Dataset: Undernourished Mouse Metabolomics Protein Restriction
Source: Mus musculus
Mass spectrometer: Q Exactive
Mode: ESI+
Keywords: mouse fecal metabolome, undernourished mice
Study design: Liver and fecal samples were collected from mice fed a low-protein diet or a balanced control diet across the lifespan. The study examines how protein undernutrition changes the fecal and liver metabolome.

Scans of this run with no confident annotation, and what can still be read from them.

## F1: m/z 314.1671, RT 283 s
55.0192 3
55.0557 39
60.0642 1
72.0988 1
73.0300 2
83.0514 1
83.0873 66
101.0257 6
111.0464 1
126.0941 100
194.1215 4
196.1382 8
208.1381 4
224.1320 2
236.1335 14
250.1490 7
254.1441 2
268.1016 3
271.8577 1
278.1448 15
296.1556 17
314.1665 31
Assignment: Losses from the precursor: H2O to 296.1556, 2 H2O to 278.1448. No confident formula. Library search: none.

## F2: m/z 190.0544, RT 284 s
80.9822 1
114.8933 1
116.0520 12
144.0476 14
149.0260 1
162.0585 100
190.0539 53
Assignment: Losses from the precursor: CO to 162.0585, CH2O2 to 144.0476. No confident formula. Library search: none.

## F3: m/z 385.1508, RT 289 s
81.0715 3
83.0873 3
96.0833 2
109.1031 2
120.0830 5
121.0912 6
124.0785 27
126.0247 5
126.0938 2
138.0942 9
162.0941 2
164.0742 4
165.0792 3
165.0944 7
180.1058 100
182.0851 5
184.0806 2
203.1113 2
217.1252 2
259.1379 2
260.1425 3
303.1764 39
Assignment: Tentative composition C18H26NO6S+. What was isolated is the M+1 isotope of that ion.

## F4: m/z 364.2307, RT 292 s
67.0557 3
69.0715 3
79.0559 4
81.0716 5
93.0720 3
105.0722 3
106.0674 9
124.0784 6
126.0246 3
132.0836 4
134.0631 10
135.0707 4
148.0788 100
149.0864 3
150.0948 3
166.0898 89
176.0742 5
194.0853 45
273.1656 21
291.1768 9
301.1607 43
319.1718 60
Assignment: Losses from the precursor: C2H7N to 319.1718. Ranked ion formulas (unconfirmed): C21H34NO2S+, score 0.31. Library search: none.

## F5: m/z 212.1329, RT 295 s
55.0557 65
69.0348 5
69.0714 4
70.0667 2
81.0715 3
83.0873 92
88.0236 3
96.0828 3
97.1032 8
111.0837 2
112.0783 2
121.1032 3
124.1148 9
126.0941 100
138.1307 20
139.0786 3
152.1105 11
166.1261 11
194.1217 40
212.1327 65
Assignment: Losses from the precursor: H2O to 194.1217, CH2O2 to 166.1261, C2H4O2 to 152.1105. No confident formula. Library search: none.

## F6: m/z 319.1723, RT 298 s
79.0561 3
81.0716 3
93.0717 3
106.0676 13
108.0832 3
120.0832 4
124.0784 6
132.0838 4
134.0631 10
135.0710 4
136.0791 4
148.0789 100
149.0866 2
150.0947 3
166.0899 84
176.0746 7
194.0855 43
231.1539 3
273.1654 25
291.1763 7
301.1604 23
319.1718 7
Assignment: Losses from the precursor: H2O to 301.1604, CH2O2 to 273.1654. No confident formula. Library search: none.

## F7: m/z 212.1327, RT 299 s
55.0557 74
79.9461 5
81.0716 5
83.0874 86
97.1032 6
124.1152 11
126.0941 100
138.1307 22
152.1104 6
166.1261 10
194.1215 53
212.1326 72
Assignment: Losses from the precursor: H2O to 194.1215, CH2O2 to 166.1261. No confident formula. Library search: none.

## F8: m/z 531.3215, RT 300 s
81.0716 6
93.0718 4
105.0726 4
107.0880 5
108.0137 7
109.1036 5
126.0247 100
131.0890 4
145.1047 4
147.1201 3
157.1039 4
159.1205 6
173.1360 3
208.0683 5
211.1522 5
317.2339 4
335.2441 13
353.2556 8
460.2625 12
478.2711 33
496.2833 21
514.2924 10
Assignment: Losses from the precursor: H2O + NH3 to 496.2833. Ranked ion formulas (unconfirmed): C25H47N4O6S+, score 0.20. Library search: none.

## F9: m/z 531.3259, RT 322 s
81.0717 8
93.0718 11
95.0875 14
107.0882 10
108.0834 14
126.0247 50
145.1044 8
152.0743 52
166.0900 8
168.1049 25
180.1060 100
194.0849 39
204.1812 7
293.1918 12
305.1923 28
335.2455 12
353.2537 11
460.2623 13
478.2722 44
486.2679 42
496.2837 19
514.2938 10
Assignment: Losses from the precursor: C2H7N to 486.2679. No confident formula. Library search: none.

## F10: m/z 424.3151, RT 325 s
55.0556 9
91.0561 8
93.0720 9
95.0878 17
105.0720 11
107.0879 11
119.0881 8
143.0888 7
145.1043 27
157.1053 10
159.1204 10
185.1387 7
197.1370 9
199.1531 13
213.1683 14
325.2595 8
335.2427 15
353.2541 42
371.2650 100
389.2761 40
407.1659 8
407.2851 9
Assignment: Tentative composition C23H42N3O4+. A better scan would help confirm this. Much of the strong signal is not assigned to this ion.

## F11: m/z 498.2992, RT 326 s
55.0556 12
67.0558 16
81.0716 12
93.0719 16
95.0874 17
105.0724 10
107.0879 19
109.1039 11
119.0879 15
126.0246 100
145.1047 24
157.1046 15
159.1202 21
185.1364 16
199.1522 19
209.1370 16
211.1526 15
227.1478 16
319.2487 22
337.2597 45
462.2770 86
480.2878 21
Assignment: Losses from the precursor: H2O to 480.2878, 2 H2O to 462.2770. Ranked ion formulas (unconfirmed): C25H44N3O5S+, score 0.22. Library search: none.

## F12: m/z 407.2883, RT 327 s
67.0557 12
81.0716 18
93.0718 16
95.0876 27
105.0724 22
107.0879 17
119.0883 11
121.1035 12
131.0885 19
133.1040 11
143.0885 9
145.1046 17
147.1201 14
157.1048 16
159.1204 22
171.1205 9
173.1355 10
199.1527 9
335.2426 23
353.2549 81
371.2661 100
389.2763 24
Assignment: Losses from the precursor: H2O to 389.2763, 2 H2O to 371.2661. No confident formula. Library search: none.

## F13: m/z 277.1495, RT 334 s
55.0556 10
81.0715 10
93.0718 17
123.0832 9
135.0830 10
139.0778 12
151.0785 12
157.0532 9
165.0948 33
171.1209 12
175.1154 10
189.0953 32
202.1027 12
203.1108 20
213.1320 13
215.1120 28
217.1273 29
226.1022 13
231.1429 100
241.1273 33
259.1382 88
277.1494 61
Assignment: Losses from the precursor: H2O to 259.1382, 2 H2O to 241.1273, CH2O2 to 231.1429, C2H4O2 to 217.1273. No confident formula. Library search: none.

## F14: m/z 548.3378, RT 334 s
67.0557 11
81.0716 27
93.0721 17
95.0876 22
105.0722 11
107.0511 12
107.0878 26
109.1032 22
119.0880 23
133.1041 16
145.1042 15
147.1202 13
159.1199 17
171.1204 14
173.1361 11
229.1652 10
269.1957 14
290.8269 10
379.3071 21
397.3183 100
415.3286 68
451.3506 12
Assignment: Tentative composition C27H51NO8P+. Much of the strong signal is not assigned to this ion.

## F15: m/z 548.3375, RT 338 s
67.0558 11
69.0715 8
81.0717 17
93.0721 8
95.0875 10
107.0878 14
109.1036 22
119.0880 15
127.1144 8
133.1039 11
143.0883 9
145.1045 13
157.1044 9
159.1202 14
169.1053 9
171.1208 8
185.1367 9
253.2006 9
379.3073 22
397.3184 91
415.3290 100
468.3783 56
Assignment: Tentative composition C27H51NO8P+. Class: Steroids and steroid derivatives.
Peaks:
  379.3073 C23H41NO3+•

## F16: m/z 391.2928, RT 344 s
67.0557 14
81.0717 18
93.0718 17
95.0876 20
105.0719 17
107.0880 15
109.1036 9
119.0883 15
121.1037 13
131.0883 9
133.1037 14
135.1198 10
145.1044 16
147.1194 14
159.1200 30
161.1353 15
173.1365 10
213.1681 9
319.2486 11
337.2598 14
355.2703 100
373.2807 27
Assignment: Losses from the precursor: H2O to 373.2807, 2 H2O to 355.2703, 3 H2O to 337.2598. No confident formula. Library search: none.

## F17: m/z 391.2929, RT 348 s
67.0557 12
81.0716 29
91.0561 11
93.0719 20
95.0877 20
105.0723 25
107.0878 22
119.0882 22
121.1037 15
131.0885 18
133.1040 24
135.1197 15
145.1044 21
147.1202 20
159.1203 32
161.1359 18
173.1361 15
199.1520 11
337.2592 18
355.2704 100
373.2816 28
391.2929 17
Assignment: Losses from the precursor: H2O to 373.2816, 2 H2O to 355.2704. No confident formula. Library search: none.

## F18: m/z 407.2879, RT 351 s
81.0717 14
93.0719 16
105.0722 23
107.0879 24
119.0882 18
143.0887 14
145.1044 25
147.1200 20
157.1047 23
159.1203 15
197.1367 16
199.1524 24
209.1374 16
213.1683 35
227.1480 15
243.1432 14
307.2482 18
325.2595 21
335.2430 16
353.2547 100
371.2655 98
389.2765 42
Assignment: Losses from the precursor: H2O to 389.2765, 2 H2O to 371.2655. No confident formula. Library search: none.

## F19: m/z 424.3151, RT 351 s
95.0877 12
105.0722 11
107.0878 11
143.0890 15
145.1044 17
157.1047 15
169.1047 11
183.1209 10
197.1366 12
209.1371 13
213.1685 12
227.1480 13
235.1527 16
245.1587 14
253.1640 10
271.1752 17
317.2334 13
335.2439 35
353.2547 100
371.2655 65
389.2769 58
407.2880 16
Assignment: Losses from the precursor: NH3 to 407.2880, H2O + NH3 to 389.2769. No confident formula. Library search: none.

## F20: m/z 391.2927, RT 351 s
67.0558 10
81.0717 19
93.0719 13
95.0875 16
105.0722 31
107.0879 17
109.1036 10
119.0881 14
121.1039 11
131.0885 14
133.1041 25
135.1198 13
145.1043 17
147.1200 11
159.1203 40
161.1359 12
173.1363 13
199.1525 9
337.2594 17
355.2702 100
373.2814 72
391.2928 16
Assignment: Losses from the precursor: H2O to 373.2814, 2 H2O to 355.2702. No confident formula. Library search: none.

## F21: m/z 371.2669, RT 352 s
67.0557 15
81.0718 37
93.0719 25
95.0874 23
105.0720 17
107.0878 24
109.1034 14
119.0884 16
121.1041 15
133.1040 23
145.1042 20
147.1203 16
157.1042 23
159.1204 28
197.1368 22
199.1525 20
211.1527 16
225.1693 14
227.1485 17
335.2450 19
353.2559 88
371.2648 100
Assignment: Losses from the precursor: H2O to 353.2559, 2 H2O to 335.2450. No confident formula. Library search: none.

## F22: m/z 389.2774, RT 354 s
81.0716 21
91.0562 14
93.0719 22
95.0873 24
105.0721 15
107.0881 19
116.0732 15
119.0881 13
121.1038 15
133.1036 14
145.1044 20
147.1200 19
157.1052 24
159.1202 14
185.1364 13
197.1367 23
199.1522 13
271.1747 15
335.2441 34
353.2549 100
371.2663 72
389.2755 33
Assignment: Losses from the precursor: H2O to 371.2663, 2 H2O to 353.2549. No confident formula. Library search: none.
